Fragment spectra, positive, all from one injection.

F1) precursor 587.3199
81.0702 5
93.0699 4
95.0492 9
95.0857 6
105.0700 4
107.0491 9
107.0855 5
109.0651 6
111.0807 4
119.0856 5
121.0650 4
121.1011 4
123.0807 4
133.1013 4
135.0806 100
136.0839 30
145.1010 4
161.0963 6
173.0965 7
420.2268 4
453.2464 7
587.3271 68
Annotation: Small ions: 135.0806 C9H11O+, 109.0651 C7H9O+, 107.0855 C8H11+, 107.0491 C7H7O+, 95.0857 C7H11+, 95.0492 C6H7O+, 81.0702 C6H9+. Formula: undetermined. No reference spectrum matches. RT 9.3 min.

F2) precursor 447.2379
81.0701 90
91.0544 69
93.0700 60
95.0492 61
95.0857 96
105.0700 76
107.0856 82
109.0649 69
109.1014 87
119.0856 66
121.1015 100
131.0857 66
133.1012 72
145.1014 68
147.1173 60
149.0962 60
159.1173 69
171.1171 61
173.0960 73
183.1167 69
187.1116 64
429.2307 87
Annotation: [M+H]+ of C25H34O7; a weak lead is Atranone B, COC1=C(C(C)C)C2CC=C(C)C3OC(C)(O)C4C(=O)OC(=C(C)CCC2(C)OC1=O)C34 or something close to it. (p = 0.60). RT 8.8 min.
Possible structures for C25H34O7 [M+H]+ (probability): Atranone B, COC1=C(C(C)C)C2CC=C(C)C3OC(C)(O)C4C(=O)OC(=C(C)CCC2(C)OC1=O)C34 (50%); Atranone U, COC1(C)OC2C(C)=CCC3=C(C(C)C)C(O)C(=O)OC3(C)CCC(C)=C3OC(=O)C1C32 (6%); other (44%)
Peak formulas, by exact mass: 81.0701 C6H9+; 91.0544 C7H7+; 93.0700 C7H9+; 95.0492 C6H7O+; 95.0857 C7H11+; 105.0700 C8H9+; 107.0856 C8H11+; 109.0649 C7H9O+; 109.1014 C8H13+; 119.0856 C9H11+; 121.1015 C9H13+; 131.0857 C10H11+; 133.1012 C10H13+; 145.1014 C11H13+; 147.1173 C11H15+; 149.0962 C10H13O+; 159.1173 C12H15+; 171.1171 C13H15+; 173.0960 C12H13O+; 183.1167 C14H15+; 187.1116 C13H15O+

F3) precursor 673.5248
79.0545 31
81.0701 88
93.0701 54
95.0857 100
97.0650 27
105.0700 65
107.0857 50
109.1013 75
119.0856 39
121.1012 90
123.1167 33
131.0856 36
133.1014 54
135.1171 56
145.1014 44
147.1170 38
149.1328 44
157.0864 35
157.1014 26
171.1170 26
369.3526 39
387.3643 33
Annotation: Formula candidates: C38H73O9+ (96% of fragment height). Top candidate: [M+H]+ of C38H72O9. Under C38H73O9+: assigned ions: 369.3526 C27H45+, 171.1170 C13H15+, 157.1014 C12H13+, 157.0864 C8H13O3+, 149.1328 C11H17+, 147.1170 C11H15+, 145.1014 C11H13+, 135.1171 C10H15+, 133.1014 C10H13+, 131.0856 C10H11+, 123.1167 C9H15+, 121.1012 C9H13+, 119.0856 C9H11+, 109.1013 C8H13+, 107.0857 C8H11+, 105.0700 C8H9+, 97.0650 C6H9O+, 95.0857 C7H11+, 93.0701 C7H9+, 81.0701 C6H9+, 79.0545 C6H7+. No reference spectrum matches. RT 9.9 min.

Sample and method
Source given for the study: environmental samples
Instrument: Q Exactive
Preparation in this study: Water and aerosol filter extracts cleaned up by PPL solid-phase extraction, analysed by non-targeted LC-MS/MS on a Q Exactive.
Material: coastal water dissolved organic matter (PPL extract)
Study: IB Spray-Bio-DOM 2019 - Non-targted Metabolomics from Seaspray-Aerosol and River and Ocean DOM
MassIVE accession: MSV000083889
